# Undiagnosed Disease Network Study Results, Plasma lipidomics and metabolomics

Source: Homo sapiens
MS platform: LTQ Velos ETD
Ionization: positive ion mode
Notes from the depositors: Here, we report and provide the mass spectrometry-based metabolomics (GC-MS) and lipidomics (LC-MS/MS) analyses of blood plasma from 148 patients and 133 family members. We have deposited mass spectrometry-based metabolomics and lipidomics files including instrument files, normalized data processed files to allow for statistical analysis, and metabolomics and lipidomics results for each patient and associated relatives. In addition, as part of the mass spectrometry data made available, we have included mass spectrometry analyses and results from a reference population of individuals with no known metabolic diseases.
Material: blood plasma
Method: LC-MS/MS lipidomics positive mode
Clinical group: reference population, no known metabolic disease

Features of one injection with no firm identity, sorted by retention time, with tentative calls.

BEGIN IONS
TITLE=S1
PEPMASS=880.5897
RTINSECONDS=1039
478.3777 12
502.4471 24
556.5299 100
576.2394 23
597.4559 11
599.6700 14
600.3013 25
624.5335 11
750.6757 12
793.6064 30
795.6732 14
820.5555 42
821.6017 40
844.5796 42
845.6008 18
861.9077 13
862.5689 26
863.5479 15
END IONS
Tentative composition C45H87NO13P+.

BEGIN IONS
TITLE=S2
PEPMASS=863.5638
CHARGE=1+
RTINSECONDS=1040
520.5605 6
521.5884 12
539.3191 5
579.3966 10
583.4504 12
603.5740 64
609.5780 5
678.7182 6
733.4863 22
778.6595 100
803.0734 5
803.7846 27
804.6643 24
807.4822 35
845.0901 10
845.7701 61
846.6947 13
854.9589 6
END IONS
Tentative composition C45H84O13P+. A better scan would help confirm this. Some main peaks are unassigned, so the spectrum may be mixed.

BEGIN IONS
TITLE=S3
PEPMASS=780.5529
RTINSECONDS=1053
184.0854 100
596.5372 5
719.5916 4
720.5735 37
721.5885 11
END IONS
Tentative composition C44H79NO8P+.

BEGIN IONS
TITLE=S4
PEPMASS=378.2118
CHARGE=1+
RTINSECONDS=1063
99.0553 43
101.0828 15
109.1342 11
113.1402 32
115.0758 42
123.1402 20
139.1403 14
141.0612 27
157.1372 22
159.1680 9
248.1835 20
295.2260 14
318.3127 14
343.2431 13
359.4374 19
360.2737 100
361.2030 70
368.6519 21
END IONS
Tentative composition C17H32NO8+. A better scan would help confirm this.

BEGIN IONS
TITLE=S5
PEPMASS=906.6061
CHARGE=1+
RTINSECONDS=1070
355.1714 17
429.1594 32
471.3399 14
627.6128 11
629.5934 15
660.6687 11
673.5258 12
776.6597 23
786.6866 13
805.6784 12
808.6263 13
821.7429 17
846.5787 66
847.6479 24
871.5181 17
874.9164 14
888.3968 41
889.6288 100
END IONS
Tentative composition C47H89NO13P+. Another ion of the same compound would help confirm this.

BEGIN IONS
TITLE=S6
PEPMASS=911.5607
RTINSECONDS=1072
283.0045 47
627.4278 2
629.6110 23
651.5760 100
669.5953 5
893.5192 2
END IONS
The ion is C47H85NaO13P+. A better scan would help confirm this.

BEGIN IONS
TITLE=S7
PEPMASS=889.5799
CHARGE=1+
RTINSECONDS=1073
345.2953 6
513.2070 3
583.3234 7 C27H52O11P+
587.3536 3
601.4166 3
605.3193 7
629.5807 93
657.3917 3
747.5262 3
758.0677 3
758.9893 9
759.7762 3
801.3536 5
804.5751 100 C47H80O10+•
829.7243 11
831.6952 3
870.9254 4
871.7405 16
END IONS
Probably PI 38:3, C47H85O13P, as [M+H]+. A better scan would help confirm this.

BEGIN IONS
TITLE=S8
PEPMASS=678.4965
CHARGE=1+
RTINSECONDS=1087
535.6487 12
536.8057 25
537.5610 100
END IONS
Likely inorganic or metal-containing ion. A better scan would help confirm this.

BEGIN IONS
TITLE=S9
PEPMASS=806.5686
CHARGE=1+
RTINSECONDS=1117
184.0372 100 C4H11NO5P+
622.6030 3
745.6555 3
746.5558 28
747.6017 10
788.7314 2
806.5683 4 C46H81NO8P+ precursor
END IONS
Likely formula C46H80NO8P ([M+H]+, ion C46H81NO8P+). A better scan would help confirm this.

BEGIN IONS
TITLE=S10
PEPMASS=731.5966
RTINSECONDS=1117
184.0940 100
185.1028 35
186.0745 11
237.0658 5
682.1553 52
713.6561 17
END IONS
Tentative composition C41H82N2O6P+. What was isolated is the M+2 isotope of that ion.

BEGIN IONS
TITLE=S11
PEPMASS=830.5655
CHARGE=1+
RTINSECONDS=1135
146.9819 50 C2H5NaO4P+
339.2888 3
489.2375 2
515.2529 3
625.5192 22 C41H69O4+
647.5005 100
771.4935 17 C43H73NaO8P+ (loss of C3H9N)
830.5685 4 C46H82NNaO8P+ precursor
END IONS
Likely formula C46H82NO8P ([M+Na]+, ion C46H82NNaO8P+). Class: Glycerophospholipids.

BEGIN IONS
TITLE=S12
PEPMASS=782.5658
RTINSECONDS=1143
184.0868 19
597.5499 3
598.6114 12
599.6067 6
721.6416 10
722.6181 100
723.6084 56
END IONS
Tentative composition C44H81NO8P+. A better scan would help confirm this. Some main peaks are unassigned, so the spectrum may be mixed.

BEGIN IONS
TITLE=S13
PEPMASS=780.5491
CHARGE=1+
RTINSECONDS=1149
95.0853 3
146.9818 100 C2H5NaO4P+
184.0733 7
239.2378 2
263.2366 2
441.2375 2
465.2375 7 C23H39NaO6P+
575.5031 47
597.4850 78
721.4779 14 C39H71NaO8P+ (loss of C3H9N)
780.5533 4 C42H80NNaO8P+ precursor
END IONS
Likely formula C42H80NO8P ([M+Na]+, ion C42H80NNaO8P+). Class: Glycerophospholipids.

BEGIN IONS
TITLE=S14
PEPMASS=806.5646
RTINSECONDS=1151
146.9819 62 C2H5NaO4P+
184.0735 11
465.2380 3
601.5194 28 C39H69O4+
602.5229 7
623.5015 100
624.5047 23
747.4940 55 C41H73NaO8P+ (loss of C3H9N)
748.4985 14
806.5682 32 C44H82NNaO8P+ precursor
END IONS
Tentative composition C44H82NNaO8P+. Class: Glycerophospholipids.

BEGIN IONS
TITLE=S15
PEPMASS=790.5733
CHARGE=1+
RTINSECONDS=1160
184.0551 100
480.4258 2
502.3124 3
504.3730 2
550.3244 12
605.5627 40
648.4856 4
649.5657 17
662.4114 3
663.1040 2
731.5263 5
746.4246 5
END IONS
Tentative composition C46H81NO7P+. Some main peaks are unassigned, so the spectrum may be mixed.

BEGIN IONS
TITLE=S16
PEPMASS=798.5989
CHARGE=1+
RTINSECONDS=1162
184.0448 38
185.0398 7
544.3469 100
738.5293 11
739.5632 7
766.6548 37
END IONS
Tentative composition C45H85NO8P+. A better scan would help confirm this.

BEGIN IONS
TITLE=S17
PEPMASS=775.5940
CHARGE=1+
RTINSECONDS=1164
146.9818 100
184.0733 5 C5H15NO4P+
225.2216 2
272.2965 3
427.2221 2
474.2973 6 C24H45NO6P+
570.5471 54 C35H72NO4+
571.5503 3
592.5291 76 C37H70NO4+
593.5346 4
716.5218 22 C39H75NO8P+ (loss of C3H9N)
775.5947 8 C42H84N2O8P+ precursor
END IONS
Tentative composition C42H84N2O8P+. Class: Glycerophospholipids. A better scan would help confirm this.

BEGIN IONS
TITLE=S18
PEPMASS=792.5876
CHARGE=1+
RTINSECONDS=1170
184.0167 100 C7H7NO3P+
651.6601 4
732.5569 29
733.5439 16
END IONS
Probably PC 38:4, C46H84NO8P, as [M+H-H2O]+. A better scan would help confirm this.

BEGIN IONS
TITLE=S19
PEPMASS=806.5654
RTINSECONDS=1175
146.9819 42 C2H5NaO4P+
184.0734 5
491.2537 3
601.5192 25 C39H69O4+
623.5013 100
747.4937 55 C41H73NaO8P+ (loss of C3H9N)
806.5679 32 C44H82NNaO8P+ precursor
END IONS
Probably PC 36:3, C44H82NO8P, as [M+Na]+.

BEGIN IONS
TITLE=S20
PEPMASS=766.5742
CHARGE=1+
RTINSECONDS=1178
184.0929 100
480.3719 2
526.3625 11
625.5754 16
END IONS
The ion is C44H81NO7P+. A better scan would help confirm this.

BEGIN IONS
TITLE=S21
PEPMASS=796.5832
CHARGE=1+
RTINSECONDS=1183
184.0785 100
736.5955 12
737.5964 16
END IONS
Tentative composition C45H83NO8P+. Some main peaks are unassigned, so the spectrum may be mixed.

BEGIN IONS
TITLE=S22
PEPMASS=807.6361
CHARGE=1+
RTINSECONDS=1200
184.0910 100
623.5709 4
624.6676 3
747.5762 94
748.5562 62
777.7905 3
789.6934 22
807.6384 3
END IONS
Tentative composition C47H88N2O6P+. A better scan would help confirm this.

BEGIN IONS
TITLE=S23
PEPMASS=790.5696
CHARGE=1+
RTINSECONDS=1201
146.9818 43 C2H5NaO4P+
184.0736 3
585.5237 27
607.5063 71
731.4982 100 C41H73NaO7P+ (loss of C3H9N)
790.5730 7 C44H82NNaO7P+ precursor
END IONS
Likely formula C44H82NO7P ([M+Na]+, ion C44H82NNaO7P+). Class: Glycerophospholipids.

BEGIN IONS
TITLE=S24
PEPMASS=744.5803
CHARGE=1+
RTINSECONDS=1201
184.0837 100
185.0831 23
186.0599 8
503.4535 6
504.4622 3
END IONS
Tentative composition C42H81NO7P+. What was isolated is the M+2 isotope of that ion.

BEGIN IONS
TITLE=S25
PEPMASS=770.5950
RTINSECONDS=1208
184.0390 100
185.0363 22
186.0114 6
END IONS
Tentative composition C44H83NO7P+. What was isolated is the M+2 isotope of that ion.
